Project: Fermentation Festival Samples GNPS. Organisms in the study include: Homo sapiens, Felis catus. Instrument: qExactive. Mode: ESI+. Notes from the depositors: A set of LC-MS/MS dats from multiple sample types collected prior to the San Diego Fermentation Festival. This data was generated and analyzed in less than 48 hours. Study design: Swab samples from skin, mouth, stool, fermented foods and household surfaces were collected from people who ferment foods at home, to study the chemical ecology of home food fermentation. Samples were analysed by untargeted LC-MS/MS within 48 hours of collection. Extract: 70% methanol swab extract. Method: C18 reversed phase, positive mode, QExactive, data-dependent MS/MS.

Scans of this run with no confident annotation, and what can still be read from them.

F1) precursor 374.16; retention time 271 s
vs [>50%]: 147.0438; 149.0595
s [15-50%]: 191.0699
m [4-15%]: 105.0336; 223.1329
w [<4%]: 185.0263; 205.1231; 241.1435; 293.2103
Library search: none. No confident formula.

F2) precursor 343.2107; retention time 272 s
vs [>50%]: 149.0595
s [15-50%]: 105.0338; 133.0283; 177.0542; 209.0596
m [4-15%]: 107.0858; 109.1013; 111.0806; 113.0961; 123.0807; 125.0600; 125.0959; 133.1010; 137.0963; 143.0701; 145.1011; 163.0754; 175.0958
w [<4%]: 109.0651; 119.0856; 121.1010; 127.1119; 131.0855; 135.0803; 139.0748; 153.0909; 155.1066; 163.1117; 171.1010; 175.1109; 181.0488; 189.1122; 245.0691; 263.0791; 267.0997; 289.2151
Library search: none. No confident formula. Low-mass fragments fit 143.0701 C7H11O3+, 137.0963 C9H13O+, 133.1010 C10H13+, 125.0959 C8H13O+, 123.0807 C8H11O+, 111.0806 C7H11O+, 109.1013 C8H13+, 107.0858 C8H11+.

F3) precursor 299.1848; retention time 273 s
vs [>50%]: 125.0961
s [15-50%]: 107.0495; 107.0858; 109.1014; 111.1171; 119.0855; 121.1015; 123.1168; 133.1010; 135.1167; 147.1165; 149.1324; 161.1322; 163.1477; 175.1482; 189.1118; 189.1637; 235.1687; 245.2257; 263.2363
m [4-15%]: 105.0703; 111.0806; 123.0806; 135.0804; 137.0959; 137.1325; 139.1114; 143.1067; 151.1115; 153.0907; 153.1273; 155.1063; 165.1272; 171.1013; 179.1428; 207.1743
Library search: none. No confident formula. Low-mass fragments fit 165.1272 C11H17O+, 163.1477 C12H19+, 161.1322 C12H17+, 153.1273 C10H17O+, 151.1115 C10H15O+, 149.1324 C11H17+, 147.1165 C11H15+, 143.1067 C8H15O2+, 137.1325 C10H17+, 137.0959 C9H13O+, 135.1167 C10H15+, 135.0804 C9H11O+, 133.1010 C10H13+, 125.0961 C8H13O+, 123.1168 C9H15+, 123.0806 C8H11O+, 119.0855 C9H11+, 111.1171 C8H15+, 111.0806 C7H11O+, 109.1014 C8H13+, 107.0858 C8H11+, 107.0495 C7H7O+, 105.0703 C8H9+.

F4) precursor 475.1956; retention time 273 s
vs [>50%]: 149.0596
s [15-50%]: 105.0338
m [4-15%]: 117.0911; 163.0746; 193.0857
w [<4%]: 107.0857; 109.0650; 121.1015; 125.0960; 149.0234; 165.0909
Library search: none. No confident formula. Low-mass fragments fit 117.0911 C6H13O2+.

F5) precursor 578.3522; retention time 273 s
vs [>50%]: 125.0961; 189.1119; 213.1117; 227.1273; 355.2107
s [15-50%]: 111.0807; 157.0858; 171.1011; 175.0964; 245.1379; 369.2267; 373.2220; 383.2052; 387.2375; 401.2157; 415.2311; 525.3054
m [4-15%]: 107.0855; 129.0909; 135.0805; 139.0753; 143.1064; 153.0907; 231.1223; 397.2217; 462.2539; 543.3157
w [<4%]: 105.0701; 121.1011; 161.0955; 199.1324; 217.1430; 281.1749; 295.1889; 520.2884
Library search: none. No confident formula. Low-mass fragments fit 157.0858 C8H13O3+, 143.1064 C8H15O2+, 135.0805 C9H11O+, 129.0909 C7H13O2+, 125.0961 C8H13O+, 111.0807 C7H11O+, 107.0855 C8H11+.

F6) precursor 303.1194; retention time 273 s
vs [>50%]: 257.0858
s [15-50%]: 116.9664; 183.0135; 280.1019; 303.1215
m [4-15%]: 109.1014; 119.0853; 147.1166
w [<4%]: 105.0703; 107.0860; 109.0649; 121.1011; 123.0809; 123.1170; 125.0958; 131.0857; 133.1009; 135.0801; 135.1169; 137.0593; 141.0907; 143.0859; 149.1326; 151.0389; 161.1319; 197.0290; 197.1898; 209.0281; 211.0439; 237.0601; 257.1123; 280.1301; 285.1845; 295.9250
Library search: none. No confident formula. Low-mass fragments fit 147.1166 C11H15+, 119.0853 C9H11+, 109.1014 C8H13+.

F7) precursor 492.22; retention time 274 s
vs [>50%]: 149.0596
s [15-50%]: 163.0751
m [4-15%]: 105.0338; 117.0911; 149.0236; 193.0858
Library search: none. No confident formula. Low-mass fragments fit 117.0911 C6H13O2+.

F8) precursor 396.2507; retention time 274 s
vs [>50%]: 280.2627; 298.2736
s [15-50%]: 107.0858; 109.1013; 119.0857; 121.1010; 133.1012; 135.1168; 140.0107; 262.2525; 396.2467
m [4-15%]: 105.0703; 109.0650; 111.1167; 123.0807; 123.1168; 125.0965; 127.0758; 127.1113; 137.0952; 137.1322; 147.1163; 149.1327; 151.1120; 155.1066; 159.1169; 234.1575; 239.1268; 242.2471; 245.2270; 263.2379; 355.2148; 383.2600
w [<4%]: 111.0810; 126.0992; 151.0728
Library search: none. No confident formula. Low-mass fragments fit 159.1169 C12H15+, 155.1066 C9H15O2+, 151.1120 C10H15O+, 149.1327 C11H17+, 137.1322 C10H17+, 135.1168 C10H15+, 133.1012 C10H13+, 125.0965 C8H13O+, 123.1168 C9H15+, 123.0807 C8H11O+, 119.0857 C9H11+, 111.1167 C8H15+, 109.1013 C8H13+, 109.0650 C7H9O+, 107.0858 C8H11+, 105.0703 C8H9+.

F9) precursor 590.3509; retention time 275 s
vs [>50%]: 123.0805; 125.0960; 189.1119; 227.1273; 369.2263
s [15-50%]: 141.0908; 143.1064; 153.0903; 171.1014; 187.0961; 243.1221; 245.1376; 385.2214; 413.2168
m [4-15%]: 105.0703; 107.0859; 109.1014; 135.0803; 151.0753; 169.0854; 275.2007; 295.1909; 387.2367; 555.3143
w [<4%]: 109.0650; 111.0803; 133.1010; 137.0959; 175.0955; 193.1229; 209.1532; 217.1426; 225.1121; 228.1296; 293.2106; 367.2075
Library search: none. No confident formula. Low-mass fragments fit 171.1014 C9H15O3+, 143.1064 C8H15O2+, 141.0908 C8H13O2+, 135.0803 C9H11O+, 125.0960 C8H13O+, 123.0805 C8H11O+, 109.1014 C8H13+, 107.0859 C8H11+.

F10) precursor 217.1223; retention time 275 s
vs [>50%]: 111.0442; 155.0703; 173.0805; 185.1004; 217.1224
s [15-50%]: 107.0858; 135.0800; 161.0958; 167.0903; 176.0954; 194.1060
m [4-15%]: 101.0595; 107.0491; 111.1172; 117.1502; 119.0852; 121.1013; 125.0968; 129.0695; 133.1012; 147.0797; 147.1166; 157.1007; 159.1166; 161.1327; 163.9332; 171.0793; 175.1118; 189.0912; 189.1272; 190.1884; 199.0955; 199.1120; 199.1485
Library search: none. No confident formula. Low-mass fragments fit 161.1327 C12H17+, 159.1166 C12H15+, 157.1007 C12H13+, 147.1166 C11H15+, 133.1012 C10H13+, 129.0695 C10H9+, 119.0852 C9H11+, 111.1172 C8H15+, 111.0442 C6H7O2+, 107.0858 C8H11+, 107.0491 C7H7O+.

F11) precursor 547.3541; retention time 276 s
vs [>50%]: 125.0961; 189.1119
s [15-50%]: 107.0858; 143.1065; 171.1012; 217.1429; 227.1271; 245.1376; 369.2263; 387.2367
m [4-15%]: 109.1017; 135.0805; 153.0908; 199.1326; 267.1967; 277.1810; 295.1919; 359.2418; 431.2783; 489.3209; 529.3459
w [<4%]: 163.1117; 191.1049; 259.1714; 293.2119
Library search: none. No confident formula. Low-mass fragments fit 143.1065 C8H15O2+, 135.0805 C9H11O+, 125.0961 C8H13O+, 107.0858 C8H11+.

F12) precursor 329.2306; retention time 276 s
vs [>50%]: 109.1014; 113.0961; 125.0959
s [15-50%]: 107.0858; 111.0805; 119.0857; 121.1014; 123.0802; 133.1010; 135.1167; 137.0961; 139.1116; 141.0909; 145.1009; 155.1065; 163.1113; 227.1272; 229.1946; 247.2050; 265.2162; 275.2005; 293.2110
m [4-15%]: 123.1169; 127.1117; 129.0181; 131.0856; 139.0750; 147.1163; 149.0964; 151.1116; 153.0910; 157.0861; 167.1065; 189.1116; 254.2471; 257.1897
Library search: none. No confident formula. Low-mass fragments fit 157.0861 C8H13O3+, 155.1065 C9H15O2+, 151.1116 C10H15O+, 147.1163 C11H15+, 145.1009 C11H13+, 141.0909 C8H13O2+, 139.1116 C9H15O+, 137.0961 C9H13O+, 135.1167 C10H15+, 133.1010 C10H13+, 131.0856 C10H11+, 127.1117 C8H15O+, 125.0959 C8H13O+, 123.1169 C9H15+, 123.0802 C8H11O+, 119.0857 C9H11+, 113.0961 C7H13O+, 111.0805 C7H11O+, 109.1014 C8H13+, 107.0858 C8H11+.

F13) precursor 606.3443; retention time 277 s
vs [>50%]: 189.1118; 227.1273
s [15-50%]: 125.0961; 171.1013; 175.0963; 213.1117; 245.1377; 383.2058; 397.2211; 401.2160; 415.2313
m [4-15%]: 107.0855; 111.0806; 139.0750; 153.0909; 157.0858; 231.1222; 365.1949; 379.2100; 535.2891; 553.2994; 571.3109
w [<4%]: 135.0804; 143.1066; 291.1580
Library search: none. No confident formula. Low-mass fragments fit 171.1013 C9H15O3+, 157.0858 C8H13O3+, 125.0961 C8H13O+, 111.0806 C7H11O+.

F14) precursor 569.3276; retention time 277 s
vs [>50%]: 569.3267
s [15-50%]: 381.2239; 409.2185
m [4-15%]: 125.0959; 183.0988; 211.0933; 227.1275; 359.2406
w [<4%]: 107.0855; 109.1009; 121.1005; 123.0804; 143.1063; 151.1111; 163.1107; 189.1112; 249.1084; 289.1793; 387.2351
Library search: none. No confident formula. Low-mass fragments fit 125.0959 C8H13O+, 123.0804 C8H11O+, 107.0855 C8H11+.

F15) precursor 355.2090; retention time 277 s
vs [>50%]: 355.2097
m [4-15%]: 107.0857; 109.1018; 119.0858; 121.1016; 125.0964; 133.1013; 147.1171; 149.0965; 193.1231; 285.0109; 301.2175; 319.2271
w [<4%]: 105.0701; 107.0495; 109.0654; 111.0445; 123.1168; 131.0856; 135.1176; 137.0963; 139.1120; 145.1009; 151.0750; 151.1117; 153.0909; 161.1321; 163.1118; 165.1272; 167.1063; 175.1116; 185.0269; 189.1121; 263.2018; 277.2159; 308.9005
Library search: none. No confident formula. Low-mass fragments fit 165.1272 C11H17O+, 163.1118 C11H15O+, 161.1321 C12H17+, 151.1117 C10H15O+, 149.0965 C10H13O+, 147.1171 C11H15+, 145.1009 C11H13+, 139.1120 C9H15O+, 137.0963 C9H13O+, 133.1013 C10H13+, 131.0856 C10H11+, 125.0964 C8H13O+, 123.1168 C9H15+, 119.0858 C9H11+, 111.0445 C6H7O2+, 109.1018 C8H13+, 109.0654 C7H9O+, 107.0857 C8H11+, 107.0495 C7H7O+, 105.0701 C8H9+.

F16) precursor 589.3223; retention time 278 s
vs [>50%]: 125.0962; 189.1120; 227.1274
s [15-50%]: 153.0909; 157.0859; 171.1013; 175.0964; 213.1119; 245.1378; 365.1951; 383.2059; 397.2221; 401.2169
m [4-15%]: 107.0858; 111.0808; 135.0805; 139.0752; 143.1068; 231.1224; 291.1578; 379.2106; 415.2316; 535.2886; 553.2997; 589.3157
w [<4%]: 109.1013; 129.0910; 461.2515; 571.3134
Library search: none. No confident formula. Low-mass fragments fit 171.1013 C9H15O3+, 157.0859 C8H13O3+, 125.0962 C8H13O+, 111.0808 C7H11O+, 107.0858 C8H11+.
